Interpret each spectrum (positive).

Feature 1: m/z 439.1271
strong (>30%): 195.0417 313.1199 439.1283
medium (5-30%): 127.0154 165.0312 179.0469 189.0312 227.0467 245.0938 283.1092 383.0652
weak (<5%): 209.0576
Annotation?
Ranked ion formulas (unconfirmed): C23H25ClNaO5+ 0.14. Retention 4.5 min.

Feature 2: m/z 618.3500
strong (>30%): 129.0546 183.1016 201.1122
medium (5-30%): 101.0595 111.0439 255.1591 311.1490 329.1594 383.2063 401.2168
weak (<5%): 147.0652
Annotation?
[M+NH4]+ of C30H48O12, probably (AA-BD)3 cyclic, O=C1CCCCC(=O)OCCCCOC(=O)CCCCC(=O)OCCCCOC(=O)CCCCC(=O)OCCCCO1. Retention 3.9 min.
Possible structures for C30H48O12 [M+NH4]+ (probability): 82% (AA-BD)3 cyclic, O=C1CCCCC(=O)OCCCCOC(=O)CCCCC(=O)OCCCCOC(=O)CCCCC(=O)OCCCCO1; 18% none of these

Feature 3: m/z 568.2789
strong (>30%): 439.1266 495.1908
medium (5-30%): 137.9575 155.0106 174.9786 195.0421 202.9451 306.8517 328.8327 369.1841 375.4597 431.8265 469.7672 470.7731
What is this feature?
Ranked ion formulas (unconfirmed): C25H48NO9P2+ 0.12. Retention 4.6 min.

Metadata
Organism or sample type: Homo sapiens
MS platform: LTQ Velos ETD
Study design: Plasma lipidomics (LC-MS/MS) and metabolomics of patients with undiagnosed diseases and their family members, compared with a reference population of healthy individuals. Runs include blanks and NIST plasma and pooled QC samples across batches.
Material: blood plasma
Method: LC-MS/MS lipidomics, positive mode
Clinical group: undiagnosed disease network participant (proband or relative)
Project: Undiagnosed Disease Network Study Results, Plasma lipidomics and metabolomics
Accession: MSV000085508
